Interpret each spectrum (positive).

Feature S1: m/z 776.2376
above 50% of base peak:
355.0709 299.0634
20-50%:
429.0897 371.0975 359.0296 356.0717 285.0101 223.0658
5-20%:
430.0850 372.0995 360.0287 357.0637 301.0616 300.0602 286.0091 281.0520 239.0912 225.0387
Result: Likely siloxane background ion. RT = 940 s

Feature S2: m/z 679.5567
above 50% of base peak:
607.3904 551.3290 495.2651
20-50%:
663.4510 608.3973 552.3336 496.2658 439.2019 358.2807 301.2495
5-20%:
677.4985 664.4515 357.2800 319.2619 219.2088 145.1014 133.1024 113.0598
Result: Low-mass fragments fit 145.1014 C11H13+, 113.0598 C6H9O2+. Formula: undetermined. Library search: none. RT = 924 s

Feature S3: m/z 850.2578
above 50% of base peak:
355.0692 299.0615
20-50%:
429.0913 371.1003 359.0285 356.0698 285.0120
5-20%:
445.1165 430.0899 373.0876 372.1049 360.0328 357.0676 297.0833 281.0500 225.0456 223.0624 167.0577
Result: Likely siloxane background ion. RT = 991 s

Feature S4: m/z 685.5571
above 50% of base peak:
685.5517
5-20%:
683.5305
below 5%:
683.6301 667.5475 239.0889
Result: Likely inorganic or metal-containing ion. RT = 937 s

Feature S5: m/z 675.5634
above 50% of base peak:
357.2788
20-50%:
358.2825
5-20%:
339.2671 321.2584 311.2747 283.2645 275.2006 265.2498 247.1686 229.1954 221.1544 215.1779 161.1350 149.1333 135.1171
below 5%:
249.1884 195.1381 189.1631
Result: Likely formula C42H74O6 ([M+H]+, ion C42H75O6+). Class: Steroids and steroid derivatives. RT = 921 s.
Peaks:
- 357.2788: C24H37O2+
- 339.2671: C24H35O+
- 321.2584: C24H33+
- 275.2006: C18H27O2+
- 247.1686: C16H23O2+
- 229.1954: C17H25+
- 221.1544: C14H21O2+
- 195.1381: C12H19O2+
- 189.1631: C14H21+
- 149.1333: C11H17+
- 135.1171: C10H15+
Ranked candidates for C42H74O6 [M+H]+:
- 0.08 CCCCCCC(O)CCCCCCCCCCC(=O)OC1CCC2(C)C(CCC3C2CC(O)C2(C)C(C(C)CCC(=O)O)CCC32)C1 (in silico)
- 0.06 CCCCCCC(O)CCCCCCCCCCC(=O)OC1CCC2(C)C(C1)CC(O)C1C2CCC2(C)C(C(C)CCC(=O)O)CCC12 (in silico)
- 0.86 something else

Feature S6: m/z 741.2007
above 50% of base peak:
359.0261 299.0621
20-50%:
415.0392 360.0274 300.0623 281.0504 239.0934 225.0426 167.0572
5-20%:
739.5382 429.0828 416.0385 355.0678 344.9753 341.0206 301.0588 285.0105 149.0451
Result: Formula: undetermined. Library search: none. RT = 942 s

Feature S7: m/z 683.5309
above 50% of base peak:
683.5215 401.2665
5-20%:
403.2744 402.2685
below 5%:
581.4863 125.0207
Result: Ion formula probably C41H72NaO6+. This scan alone may not settle the call. RT = 1018 s.
Peaks:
- 683.5215: C41H72NaO6+ precursor
- 401.2665: C23H38NaO4+

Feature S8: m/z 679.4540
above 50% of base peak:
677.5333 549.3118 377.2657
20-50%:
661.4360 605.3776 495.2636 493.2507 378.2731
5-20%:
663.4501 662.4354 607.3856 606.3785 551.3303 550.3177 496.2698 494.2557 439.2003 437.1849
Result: Losses from the precursor: H2O to 661.4360. Formula: undetermined. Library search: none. RT = 950 s

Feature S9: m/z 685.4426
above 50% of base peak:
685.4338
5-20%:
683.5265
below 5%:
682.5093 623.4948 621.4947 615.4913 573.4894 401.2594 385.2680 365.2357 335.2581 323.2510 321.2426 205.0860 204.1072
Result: Ion formula probably C42H63NaO4P+. This ion alone may not settle the call. RT = 989 s

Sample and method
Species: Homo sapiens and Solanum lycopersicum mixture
Acquired on: maXis
Preparation in this study: Extraction in 70/30 MeOH/water, Oasis HLB SPE, resuspension with amitriptyline internal standard. UHPLC on Kinetex C18 or C18 polar columns, Maxis II qTOF, positive mode, triplicate injections.
Sample metadata: material: mixture of human serum (NIST SRM 1950), human fecal extracts and tomato seedling extract; serum percent: 0; extract: 70/30 methanol/water, SPE Oasis HLB
Data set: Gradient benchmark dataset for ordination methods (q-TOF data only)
